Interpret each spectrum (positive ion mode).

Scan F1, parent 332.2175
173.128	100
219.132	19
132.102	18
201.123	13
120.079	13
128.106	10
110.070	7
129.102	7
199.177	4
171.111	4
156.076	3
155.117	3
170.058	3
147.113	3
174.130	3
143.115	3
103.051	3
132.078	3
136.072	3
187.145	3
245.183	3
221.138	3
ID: Composition C15H30N3O5+; not identified further. This scan alone may not settle the call. Elutes at 3.5 min.
Annotated peaks: 110.070 C5H8N3+ | 128.106 C7H14NO+ | 132.102 C6H14NO2+ | 173.128 C8H17N2O2+ | 201.123 C9H17N2O3+ | 219.132 C9H19N2O4+
Candidates for C15H29N3O5 [M+H]+, with the chance of each: Thr-Val-Leu, CC(C)CC(NC(=O)C(NC(=O)C(N)C(C)O)C(C)C)C(=O)O 0.13 | Ser-Ile-Ile, CCC(C)C(NC(=O)C(NC(=O)C(N)CO)C(C)CC)C(=O)O 0.10 | Ser-Leu-Ile, CCC(C)C(NC(=O)C(CC(C)C)NC(=O)C(N)CO)C(=O)O 0.09 | Ser-Leu-Leu, CC(C)CC(NC(=O)C(CC(C)C)NC(=O)C(N)CO)C(=O)O 0.08 | Ser-Ile-Leu, CCC(C)C(NC(=O)C(N)CO)C(=O)NC(CC(C)C)C(=O)O 0.08 | something else 0.52

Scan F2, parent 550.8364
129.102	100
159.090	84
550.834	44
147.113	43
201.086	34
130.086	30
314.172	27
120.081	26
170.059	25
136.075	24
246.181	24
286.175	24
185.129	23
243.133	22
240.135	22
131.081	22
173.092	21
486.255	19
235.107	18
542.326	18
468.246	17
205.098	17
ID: Small ions: 173.092 C7H13N2O3+, 159.090 C10H11N2+. Often a marker: 159.090 (tryptophan immonium); isomers are possible. Elutes at 3.5 min.

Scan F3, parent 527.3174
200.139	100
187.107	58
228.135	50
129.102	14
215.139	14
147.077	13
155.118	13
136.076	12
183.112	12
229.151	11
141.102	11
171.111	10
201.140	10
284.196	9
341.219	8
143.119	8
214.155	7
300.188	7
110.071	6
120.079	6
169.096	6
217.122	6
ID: Ion formula probably C24H43N6O7+. Elutes at 3.5 min.
Annotated peaks: 110.071 C5H8N3+ | 136.076 C8H10NO+ | 141.102 C7H13N2O+ | 147.077 C5H11N2O3+ | 155.118 C8H15N2O+ | 169.096 C8H13N2O2+ | 171.111 C8H15N2O2+ | 183.112 C9H15N2O2+ | 187.107 C8H15N2O3+ | 200.139 C9H18N3O2+ | 214.155 C10H20N3O2+ | 215.139 C10H19N2O3+ | 217.122 C14H17O2+ | 284.196 C14H26N3O3+ | 300.188 C9H26N5O6+

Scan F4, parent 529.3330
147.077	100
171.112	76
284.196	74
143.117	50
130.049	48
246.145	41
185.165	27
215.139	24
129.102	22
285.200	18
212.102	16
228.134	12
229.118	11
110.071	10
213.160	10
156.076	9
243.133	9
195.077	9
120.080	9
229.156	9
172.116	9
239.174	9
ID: Small ions: 130.049 C5H8NO3+. Elutes at 3.4 min.

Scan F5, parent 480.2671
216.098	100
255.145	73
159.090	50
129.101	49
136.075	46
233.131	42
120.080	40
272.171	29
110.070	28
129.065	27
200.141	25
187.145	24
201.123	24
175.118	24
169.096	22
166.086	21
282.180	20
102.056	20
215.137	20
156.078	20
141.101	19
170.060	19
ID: Small ions: 129.065 C5H9N2O2+, 110.070 C5H8N3+. Often a marker: 110.070 (histidine immonium); isomers are possible. Elutes at 3.6 min.

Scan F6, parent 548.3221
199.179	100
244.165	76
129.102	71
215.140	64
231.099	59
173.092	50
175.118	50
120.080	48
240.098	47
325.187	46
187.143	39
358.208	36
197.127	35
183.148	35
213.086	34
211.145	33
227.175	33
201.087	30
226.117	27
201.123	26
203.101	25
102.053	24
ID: Ion formula probably C27H50NO8S+. The call may need more than this one scan. Much of the strong signal is not assigned to this ion. Elutes at 3.6 min.

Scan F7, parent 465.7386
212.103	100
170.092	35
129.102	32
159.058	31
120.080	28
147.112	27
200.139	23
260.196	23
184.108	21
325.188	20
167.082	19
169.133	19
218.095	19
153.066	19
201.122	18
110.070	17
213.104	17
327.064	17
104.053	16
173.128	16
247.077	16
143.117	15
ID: Small ions: 147.112 C6H15N2O2+. Elutes at 3.4 min.

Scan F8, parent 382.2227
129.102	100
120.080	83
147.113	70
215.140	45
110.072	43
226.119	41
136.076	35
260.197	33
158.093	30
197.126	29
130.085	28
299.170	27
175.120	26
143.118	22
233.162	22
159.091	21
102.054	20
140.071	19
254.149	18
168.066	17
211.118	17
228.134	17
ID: Small ions: 168.066 C8H10NO3+, 159.091 C10H11N2+, 143.118 C7H15N2O+, 140.071 C7H10NO2+, 136.076 C8H10NO+, 102.054 C4H8NO2+. Often a marker: 159.091 (tryptophan immonium), 136.076 (tyrosine immonium); isomers are possible. Elutes at 3.4 min.

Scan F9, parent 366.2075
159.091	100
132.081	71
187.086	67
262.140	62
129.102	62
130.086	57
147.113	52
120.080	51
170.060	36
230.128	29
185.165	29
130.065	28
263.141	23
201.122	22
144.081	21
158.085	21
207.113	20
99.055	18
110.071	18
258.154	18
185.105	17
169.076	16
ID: Small ions: 159.091 C10H11N2+, 144.081 C10H10N+, 132.081 C9H10N+, 130.065 C9H8N+, 99.055 C4H7N2O+. Often a marker: 159.091 (tryptophan immonium), 130.065 (indole methylene); isomers are possible. Elutes at 3.6 min.

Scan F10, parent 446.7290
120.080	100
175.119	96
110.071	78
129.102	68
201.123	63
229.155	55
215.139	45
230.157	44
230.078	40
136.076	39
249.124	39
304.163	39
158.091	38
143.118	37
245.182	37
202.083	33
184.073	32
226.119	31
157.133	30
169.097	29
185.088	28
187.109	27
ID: Small ions: 143.118 C7H15N2O+, 136.076 C8H10NO+. Often a marker: 136.076 (tyrosine immonium); isomers are possible. Elutes at 3.5 min.

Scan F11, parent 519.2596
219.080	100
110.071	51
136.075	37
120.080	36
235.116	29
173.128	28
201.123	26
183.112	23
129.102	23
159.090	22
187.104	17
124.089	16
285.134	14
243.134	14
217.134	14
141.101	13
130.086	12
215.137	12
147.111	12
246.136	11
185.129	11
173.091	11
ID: Small ions: 173.091 C7H13N2O3+, 147.111 C6H15N2O2+, 110.071 C5H8N3+. Often a marker: 110.071 (histidine immonium); isomers are possible. Elutes at 3.6 min.

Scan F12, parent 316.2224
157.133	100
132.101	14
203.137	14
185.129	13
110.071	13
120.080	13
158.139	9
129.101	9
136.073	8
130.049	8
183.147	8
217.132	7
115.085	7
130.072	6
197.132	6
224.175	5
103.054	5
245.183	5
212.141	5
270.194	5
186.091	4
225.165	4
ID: Formula candidates: C15H30N3O4+, score 0.25. Small ions: 130.049 C5H8NO3+. Elutes at 3.5 min.

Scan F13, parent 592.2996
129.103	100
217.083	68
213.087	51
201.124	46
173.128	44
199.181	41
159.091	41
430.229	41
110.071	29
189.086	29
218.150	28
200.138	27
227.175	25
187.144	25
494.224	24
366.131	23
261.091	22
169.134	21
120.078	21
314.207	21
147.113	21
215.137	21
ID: Small ions: 169.134 C9H17N2O+, 159.091 C10H11N2+. Often a marker: 159.091 (tryptophan immonium); isomers are possible. Elutes at 3.5 min.

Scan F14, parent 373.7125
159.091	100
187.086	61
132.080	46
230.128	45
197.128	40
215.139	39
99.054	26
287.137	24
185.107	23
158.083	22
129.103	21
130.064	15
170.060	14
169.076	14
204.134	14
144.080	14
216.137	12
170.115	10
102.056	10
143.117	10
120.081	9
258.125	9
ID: Small ions: 159.091 C10H11N2+, 144.080 C10H10N+, 132.080 C9H10N+, 102.056 C4H8NO2+, 99.054 C4H7N2O+. Often a marker: 159.091 (tryptophan immonium); isomers are possible. Elutes at 3.4 min.

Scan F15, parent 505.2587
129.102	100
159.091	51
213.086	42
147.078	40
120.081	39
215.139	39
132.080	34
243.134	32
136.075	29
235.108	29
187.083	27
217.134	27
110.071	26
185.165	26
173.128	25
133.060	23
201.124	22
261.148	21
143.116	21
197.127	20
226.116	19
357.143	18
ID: Small ions: 159.091 C10H11N2+, 132.080 C9H10N+, 110.071 C5H8N3+. Often a marker: 159.091 (tryptophan immonium), 110.071 (histidine immonium); isomers are possible. Elutes at 3.4 min.

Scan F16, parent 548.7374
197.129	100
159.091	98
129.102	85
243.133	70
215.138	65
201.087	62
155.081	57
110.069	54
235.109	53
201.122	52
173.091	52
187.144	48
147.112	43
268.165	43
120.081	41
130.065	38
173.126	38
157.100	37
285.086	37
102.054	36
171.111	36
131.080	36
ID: Small ions: 173.091 C7H13N2O3+, 159.091 C10H11N2+, 147.112 C6H15N2O2+, 130.065 C9H8N+. Often a marker: 159.091 (tryptophan immonium), 130.065 (indole methylene); isomers are possible. Elutes at 3.6 min.

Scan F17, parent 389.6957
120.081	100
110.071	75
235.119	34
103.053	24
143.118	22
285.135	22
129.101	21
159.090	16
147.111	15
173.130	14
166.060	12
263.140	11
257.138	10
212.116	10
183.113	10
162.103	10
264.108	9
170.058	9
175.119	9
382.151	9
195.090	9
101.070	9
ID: Small ions: 101.070 C4H9N2O+. Elutes at 3.6 min.

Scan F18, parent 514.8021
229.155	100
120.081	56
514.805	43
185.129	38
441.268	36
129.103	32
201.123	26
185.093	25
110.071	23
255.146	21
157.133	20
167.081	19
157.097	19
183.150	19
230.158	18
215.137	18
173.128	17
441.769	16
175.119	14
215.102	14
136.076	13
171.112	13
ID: Small ions: 136.076 C8H10NO+. Elutes at 3.5 min.

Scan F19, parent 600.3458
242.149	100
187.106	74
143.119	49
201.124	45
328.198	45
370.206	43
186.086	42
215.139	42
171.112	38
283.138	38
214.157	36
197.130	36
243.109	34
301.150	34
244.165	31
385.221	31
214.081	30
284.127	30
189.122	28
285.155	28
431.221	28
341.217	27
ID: No confident match or formula. Elutes at 3.5 min.

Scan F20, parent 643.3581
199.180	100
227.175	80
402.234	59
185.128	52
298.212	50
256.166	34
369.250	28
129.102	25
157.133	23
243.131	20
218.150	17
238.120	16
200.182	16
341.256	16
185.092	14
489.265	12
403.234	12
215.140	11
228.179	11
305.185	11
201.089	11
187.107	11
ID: No confident match or formula. Elutes at 3.5 min.

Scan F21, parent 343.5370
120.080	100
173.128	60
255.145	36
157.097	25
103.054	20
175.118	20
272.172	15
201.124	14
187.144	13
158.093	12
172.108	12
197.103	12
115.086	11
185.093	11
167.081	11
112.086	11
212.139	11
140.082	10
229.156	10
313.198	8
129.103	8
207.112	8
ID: Small ions: 115.086 C5H11N2O+, 103.054 C8H7+. Elutes at 3.4 min.

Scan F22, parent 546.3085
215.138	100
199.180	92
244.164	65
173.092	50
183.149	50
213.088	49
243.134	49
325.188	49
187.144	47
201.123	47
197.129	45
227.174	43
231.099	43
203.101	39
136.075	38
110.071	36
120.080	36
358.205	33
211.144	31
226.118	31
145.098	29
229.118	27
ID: Ion C24H44N5O9+, likely [M+H]+ of C24H43N5O9; structure open. Elutes at 3.6 min.
Annotated peaks: 110.071 C5H8N3+ | 136.075 C8H10NO+ | 173.092 C7H13N2O3+ | 183.149 C10H19N2O+ | 187.144 C9H19N2O2+ | 197.129 C10H17N2O2+ | 199.180 C11H23N2O+ | 201.123 C9H17N2O3+ | 211.144 C11H19N2O2+ | 213.088 C12H11N3O+• | 215.138 C10H19N2O3+ | 226.118 C10H16N3O3+ | 229.118 C10H17N2O4+ | 231.099 C12H13N3O2+• | 243.134 C11H19N2O4+ | 244.164 C11H22N3O3+

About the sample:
Source: Mus musculus
Instrument: maXis
Preparation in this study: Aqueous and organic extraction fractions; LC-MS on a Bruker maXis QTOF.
Extract: aqueous
Data set: Mouse dataset
Keywords: Mouse
